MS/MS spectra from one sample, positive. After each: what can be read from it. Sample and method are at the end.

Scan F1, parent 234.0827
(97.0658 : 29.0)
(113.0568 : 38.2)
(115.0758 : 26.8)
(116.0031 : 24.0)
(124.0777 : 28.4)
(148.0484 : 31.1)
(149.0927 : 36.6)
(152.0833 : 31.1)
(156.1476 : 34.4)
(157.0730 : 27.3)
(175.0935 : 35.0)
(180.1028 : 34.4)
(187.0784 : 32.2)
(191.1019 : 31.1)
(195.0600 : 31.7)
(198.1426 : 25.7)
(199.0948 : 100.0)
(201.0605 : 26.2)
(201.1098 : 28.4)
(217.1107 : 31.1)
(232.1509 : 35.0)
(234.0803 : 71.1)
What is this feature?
Unknown. RT = 108 s

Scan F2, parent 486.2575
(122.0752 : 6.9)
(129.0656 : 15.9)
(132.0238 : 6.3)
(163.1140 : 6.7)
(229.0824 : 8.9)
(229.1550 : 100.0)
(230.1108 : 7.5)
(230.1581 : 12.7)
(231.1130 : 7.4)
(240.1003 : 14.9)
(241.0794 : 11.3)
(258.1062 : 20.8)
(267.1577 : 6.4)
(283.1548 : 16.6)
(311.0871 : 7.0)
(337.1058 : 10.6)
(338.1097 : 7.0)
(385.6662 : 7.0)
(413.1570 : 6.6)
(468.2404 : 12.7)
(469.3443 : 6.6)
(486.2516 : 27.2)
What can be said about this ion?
By mass alone: 129.0656 C5H9N2O2+. RT = 126 s

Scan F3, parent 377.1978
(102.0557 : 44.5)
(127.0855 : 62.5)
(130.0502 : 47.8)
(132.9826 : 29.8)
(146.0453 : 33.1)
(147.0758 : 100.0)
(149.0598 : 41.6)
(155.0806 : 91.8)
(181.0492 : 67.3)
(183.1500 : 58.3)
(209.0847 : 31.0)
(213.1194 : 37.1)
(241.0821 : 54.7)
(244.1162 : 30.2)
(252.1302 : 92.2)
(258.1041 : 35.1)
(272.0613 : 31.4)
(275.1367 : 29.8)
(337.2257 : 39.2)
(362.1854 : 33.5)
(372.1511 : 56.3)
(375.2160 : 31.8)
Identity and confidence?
By mass alone: 147.0758 C5H11N2O3+, 130.0502 C5H8NO3+, 102.0557 C4H8NO2+. RT = 128 s

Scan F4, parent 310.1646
(79.0370 : 2.9)
(80.9536 : 2.9)
(81.0394 : 2.7)
(107.0493 : 2.7)
(115.0522 : 3.1)
(123.0787 : 3.1)
(165.0986 : 2.9)
(175.0390 : 16.5)
(176.0452 : 5.3)
(193.1212 : 4.8) C12H17O2+
(207.0648 : 13.6) C11H11O4+
(207.1030 : 3.2)
(212.1655 : 2.8)
(219.1244 : 3.1)
(236.0688 : 4.1)
(245.7617 : 3.2)
(251.0921 : 100.0) C13H15O5+
(252.0952 : 20.7)
(253.0970 : 3.7)
(267.1067 : 3.2)
(293.1432 : 3.9)
(310.1670 : 43.3) C16H24NO5+ precursor
Identity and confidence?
[M]+ of C16H24NO5, probably Sinapine, COc1cc(C=CC(=O)OCC[N+](C)(C)C)cc(OC)c1O. RT = 146 s.
Chance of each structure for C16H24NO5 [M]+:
- Sinapine, COc1cc(C=CC(=O)OCC[N+](C)(C)C)cc(OC)c1O 0.89
- not listed 0.11

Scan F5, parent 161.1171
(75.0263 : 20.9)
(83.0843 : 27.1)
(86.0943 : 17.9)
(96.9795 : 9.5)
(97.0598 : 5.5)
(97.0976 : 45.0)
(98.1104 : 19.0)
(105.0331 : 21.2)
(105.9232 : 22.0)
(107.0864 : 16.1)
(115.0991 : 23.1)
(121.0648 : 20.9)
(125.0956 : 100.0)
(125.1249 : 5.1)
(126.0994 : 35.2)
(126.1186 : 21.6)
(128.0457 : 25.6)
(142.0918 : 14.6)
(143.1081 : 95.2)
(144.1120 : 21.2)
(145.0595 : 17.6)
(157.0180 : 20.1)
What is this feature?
Ion C8H17O3+, likely [M+H]+ of C8H16O3; structure open. RT = 203 s

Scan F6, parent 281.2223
(85.0976 : 7.3)
(99.0440 : 7.3) C5H7O2+
(107.0490 : 99.4) C7H7O+
(112.0774 : 10.2)
(120.0784 : 7.5)
(122.0622 : 7.1)
(133.0217 : 6.5)
(141.1245 : 6.5)
(151.1459 : 6.9)
(164.1898 : 7.1)
(165.0927 : 10.1)
(189.1295 : 20.0)
(195.1030 : 9.6)
(197.0418 : 6.5)
(215.0187 : 7.4)
(234.1542 : 8.1)
(235.2172 : 16.8) C15H27N2+
(236.2289 : 7.1)
(262.1886 : 7.6)
(263.2118 : 35.5) C16H27N2O+
(265.1402 : 15.7)
(281.2221 : 100.0) C16H29N2O2+ precursor
Best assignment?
Ion C16H29N2O2+, likely [M+H]+ of C16H28N2O2; structure open. RT = 220 s

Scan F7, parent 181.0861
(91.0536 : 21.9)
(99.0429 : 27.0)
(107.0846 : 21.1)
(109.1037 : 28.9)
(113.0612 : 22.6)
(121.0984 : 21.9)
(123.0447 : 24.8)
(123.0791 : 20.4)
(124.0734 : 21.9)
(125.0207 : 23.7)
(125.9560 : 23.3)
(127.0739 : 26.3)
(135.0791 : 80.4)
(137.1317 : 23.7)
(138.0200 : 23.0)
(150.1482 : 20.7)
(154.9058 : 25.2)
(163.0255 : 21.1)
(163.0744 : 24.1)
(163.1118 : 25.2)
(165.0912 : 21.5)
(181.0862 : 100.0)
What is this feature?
The ion is C10H13O3+. RT = 231 s

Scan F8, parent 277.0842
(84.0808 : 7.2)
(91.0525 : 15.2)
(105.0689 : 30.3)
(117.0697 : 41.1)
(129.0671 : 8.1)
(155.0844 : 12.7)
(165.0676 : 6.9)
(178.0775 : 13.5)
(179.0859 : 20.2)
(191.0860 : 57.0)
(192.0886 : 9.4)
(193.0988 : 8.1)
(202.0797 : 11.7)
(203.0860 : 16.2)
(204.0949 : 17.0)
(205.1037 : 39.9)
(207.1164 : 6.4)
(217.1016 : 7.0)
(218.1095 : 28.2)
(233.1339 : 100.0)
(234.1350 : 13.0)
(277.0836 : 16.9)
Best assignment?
By mass alone: 117.0697 C9H9+, 84.0808 C5H10N+. RT = 246 s

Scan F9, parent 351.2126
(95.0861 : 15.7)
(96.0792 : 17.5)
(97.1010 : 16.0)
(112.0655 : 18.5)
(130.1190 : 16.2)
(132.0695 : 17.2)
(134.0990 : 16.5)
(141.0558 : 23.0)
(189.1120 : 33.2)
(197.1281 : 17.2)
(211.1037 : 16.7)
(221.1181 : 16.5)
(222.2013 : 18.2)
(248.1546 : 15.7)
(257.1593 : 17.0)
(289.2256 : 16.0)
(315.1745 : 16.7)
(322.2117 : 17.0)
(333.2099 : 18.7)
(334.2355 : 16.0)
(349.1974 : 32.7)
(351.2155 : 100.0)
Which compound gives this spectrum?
Ion formula probably C18H32NaO5+. This ion alone may not settle the call. RT = 269 s

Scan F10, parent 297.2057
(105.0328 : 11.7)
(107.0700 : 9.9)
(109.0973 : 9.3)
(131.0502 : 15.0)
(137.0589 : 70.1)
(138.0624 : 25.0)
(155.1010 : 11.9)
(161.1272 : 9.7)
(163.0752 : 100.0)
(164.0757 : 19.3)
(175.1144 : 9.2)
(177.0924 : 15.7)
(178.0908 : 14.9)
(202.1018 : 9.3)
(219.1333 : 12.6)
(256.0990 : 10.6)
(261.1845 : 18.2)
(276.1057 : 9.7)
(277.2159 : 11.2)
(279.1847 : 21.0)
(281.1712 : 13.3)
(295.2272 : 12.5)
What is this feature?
Candidate ion formulas, none certain: C17H29O4+ (39% of fragment height). Precursor loses 2 H2O to 261.1845. By mass alone: 107.0700 C4H11O3+. RT = 277 s

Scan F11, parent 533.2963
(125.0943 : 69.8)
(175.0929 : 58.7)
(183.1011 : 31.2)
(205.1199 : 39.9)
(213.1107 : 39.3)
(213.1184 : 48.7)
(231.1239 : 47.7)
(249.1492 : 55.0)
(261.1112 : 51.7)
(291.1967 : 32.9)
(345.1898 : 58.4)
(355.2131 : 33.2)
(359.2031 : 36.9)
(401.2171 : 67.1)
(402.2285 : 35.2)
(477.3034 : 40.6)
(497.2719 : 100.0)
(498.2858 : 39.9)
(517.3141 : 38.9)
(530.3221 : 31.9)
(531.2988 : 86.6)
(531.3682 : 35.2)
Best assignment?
Precursor loses 2 H2O to 497.2719. RT = 282 s

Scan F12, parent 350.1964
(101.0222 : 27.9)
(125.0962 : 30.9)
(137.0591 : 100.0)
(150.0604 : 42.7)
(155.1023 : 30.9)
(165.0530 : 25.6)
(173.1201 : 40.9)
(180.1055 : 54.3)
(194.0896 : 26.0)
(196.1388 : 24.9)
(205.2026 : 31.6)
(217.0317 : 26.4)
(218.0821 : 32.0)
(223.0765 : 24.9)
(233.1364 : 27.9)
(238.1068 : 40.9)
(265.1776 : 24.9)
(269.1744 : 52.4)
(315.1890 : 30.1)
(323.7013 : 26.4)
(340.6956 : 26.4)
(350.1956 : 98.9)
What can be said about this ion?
No annotation. RT = 285 s

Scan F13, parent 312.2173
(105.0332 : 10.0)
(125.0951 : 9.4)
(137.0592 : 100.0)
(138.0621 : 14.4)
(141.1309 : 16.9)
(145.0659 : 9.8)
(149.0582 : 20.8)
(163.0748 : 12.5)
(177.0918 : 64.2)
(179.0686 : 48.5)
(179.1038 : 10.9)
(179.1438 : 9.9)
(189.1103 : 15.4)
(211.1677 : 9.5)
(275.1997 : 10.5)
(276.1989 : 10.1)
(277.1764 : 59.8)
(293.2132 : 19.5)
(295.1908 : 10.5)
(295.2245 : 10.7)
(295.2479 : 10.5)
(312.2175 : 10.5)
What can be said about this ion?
The ion is C17H30NO4+. RT = 285 s

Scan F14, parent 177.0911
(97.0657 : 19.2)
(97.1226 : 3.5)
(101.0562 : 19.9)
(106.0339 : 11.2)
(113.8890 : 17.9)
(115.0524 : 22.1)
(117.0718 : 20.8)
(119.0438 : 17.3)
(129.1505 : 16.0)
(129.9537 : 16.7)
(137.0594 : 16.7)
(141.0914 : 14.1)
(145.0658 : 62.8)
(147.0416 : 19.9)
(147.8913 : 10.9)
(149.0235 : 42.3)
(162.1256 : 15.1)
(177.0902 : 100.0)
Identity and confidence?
Ion C11H13O2+, likely [M+H]+ of C11H12O2; structure open. RT = 286 s

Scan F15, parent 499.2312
(123.0812 : 4.7) C8H11O+
(137.0990 : 5.2)
(144.0035 : 4.5)
(144.9472 : 5.6)
(162.1028 : 4.6)
(177.1438 : 4.5)
(191.1817 : 8.4)
(233.0763 : 10.7)
(245.1596 : 5.2)
(247.1706 : 5.1) C16H23O2+
(261.1099 : 100.0) C13H18NaO4+
(262.1120 : 11.6)
(288.1722 : 4.6)
(300.1725 : 4.6)
(383.0946 : 4.6)
(387.2494 : 5.1)
(445.2953 : 4.9)
(447.2663 : 5.3)
(461.2690 : 5.5)
(465.2475 : 5.9)
(481.2549 : 6.6)
(497.2839 : 9.8)
What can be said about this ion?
Ion formula probably C26H36NaO8+. RT = 286 s

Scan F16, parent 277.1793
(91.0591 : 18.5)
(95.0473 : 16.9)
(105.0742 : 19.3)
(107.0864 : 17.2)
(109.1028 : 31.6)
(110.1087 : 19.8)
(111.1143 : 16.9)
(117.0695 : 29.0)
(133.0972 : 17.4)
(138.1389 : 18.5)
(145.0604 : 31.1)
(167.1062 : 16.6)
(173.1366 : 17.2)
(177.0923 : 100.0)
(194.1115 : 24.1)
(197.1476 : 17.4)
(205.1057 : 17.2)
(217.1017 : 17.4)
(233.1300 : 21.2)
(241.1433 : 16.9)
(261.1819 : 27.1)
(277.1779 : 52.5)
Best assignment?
By mass alone: 117.0695 C9H9+, 107.0864 C8H11+. RT = 292 s

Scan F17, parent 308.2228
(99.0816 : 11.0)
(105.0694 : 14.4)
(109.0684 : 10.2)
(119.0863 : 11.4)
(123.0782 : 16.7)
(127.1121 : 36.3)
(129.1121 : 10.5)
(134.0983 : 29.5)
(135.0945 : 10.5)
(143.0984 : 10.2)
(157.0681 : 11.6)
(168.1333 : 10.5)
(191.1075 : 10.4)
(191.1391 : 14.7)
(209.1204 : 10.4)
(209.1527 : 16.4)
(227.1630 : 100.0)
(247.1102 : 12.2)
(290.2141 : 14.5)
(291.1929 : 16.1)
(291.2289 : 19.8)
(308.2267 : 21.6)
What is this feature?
The ion is C18H30NO3+. RT = 300 s

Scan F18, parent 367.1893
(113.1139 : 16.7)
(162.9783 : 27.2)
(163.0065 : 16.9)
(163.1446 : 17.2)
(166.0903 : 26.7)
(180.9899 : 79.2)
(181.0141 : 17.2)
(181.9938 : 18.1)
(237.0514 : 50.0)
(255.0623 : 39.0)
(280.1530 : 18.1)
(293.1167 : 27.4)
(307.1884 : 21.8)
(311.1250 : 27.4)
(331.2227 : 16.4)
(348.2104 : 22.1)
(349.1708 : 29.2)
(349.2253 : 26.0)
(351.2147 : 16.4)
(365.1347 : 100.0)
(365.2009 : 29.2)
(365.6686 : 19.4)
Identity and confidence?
Ion formula probably C16H32O7P+. RT = 315 s

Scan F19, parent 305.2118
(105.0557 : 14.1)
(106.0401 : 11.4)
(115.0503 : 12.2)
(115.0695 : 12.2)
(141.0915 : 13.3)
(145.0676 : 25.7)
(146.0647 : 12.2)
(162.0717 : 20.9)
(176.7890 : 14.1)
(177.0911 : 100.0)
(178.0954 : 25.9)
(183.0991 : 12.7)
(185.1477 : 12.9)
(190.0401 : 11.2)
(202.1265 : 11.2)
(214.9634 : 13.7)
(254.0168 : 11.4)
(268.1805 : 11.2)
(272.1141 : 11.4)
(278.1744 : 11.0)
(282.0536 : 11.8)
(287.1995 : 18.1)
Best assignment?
The ion is C19H29O3+. Much of the strong signal is not assigned to this ion. RT = 332 s

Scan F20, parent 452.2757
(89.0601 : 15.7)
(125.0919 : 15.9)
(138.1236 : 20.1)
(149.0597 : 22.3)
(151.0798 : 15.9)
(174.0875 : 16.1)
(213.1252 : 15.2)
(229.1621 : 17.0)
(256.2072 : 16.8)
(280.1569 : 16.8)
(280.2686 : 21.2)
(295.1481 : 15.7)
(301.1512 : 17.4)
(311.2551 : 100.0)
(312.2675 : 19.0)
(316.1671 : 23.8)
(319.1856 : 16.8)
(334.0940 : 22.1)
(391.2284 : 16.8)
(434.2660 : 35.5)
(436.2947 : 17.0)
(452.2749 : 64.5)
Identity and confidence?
Precursor loses H2O to 434.2660, C2H8NO4P to 311.2551. By mass alone: 89.0601 C4H9O2+. Commonly read as 89.0601 (polyethylene glycol unit), though other structures fit. RT = 334 s

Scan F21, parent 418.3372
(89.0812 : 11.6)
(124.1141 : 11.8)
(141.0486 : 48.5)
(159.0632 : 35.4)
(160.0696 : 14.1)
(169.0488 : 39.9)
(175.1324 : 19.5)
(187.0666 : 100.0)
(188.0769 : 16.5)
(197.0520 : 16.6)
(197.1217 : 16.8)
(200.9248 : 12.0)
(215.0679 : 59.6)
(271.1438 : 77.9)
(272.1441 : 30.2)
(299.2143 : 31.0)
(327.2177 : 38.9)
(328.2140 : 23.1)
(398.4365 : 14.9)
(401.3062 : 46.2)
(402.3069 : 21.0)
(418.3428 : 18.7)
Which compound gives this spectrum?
No annotation. RT = 381 s

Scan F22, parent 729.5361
(89.0589 : 8.4) C4H9O2+
(97.1031 : 4.5)
(117.0894 : 7.7)
(127.1483 : 3.9) C9H19+
(131.0726 : 4.2)
(133.0858 : 46.3) C6H13O3+
(135.1029 : 6.1)
(177.1125 : 30.3) C8H17O4+
(183.2118 : 5.9) C13H27+
(219.1227 : 4.2) C10H19O5+
(221.1394 : 7.1) C10H21O5+
(227.1261 : 7.2)
(245.1377 : 4.5) C12H21O5+
(265.1645 : 6.5) C12H25O6+
(266.1709 : 5.7)
(271.2650 : 7.7)
(283.1737 : 7.6) C12H27O7+
(315.2897 : 5.9) C19H39O3+
(327.2005 : 6.7) C14H31O8+
(397.2475 : 5.9)
(441.2715 : 4.3) C20H41O10+
(729.5365 : 100.0) C37H77O13+ precursor
Annotation?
Ion formula probably C37H77O13+. RT = 400 s.
Chance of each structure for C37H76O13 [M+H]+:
- CCCCCCCCCCCCCOCCOCCOCCOCCOCCOCCOCCOCCOCCOCCOCCOCCO 0.20
- CC(C)CCCCCCCCCCOCCOCCOCCOCCOCCOCCOCCOCCOCCOCCOCCOCCO 0.03
- not listed 0.77

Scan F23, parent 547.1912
(87.0432 : 6.2) C4H7O2+
(171.1442 : 6.1)
(183.1702 : 5.8)
(185.1475 : 6.6)
(186.1008 : 5.6)
(206.1517 : 7.7)
(207.0603 : 5.6) C6H11N2O6+
(231.1192 : 5.8) C15H19S+
(233.0758 : 14.7)
(283.2638 : 12.8)
(298.3430 : 6.5)
(307.0580 : 5.8)
(337.1066 : 100.0)
(337.7226 : 6.9)
(338.1086 : 40.8)
(390.2670 : 6.6)
(409.2675 : 5.9)
(479.3741 : 8.1)
(493.3157 : 6.7)
(509.4500 : 5.8)
(545.3883 : 10.6)
(545.4244 : 11.5)
Annotation?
Ion formula probably C30H31N2O6S+. RT = 548 s.
Chance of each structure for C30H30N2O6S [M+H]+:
- CCOC(Cc1ccc(OCc2ccc(Sc3ccc(-c4cc(C(=O)NC)no4)cc3)cc2C)cc1)C(=O)O 0.20
- not listed 0.80

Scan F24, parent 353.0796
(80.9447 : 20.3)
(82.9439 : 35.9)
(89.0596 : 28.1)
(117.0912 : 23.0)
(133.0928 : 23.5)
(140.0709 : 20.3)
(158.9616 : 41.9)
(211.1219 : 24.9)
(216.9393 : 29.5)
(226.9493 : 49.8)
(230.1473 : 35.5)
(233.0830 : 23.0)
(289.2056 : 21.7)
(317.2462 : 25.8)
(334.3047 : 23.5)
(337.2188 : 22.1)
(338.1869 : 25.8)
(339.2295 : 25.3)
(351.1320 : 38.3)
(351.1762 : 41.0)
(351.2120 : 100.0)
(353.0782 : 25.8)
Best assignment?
By mass alone: 140.0709 C7H10NO2+, 89.0596 C4H9O2+. Commonly read as 89.0596 (polyethylene glycol unit), though other structures fit. RT = 584 s

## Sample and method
Source: Homo sapiens
MS platform: maXis
Preparation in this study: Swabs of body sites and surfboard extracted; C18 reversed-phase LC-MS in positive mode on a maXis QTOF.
Material: skin swab: Mouth
Method: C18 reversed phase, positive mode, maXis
Dataset: Surferbiome Ireland
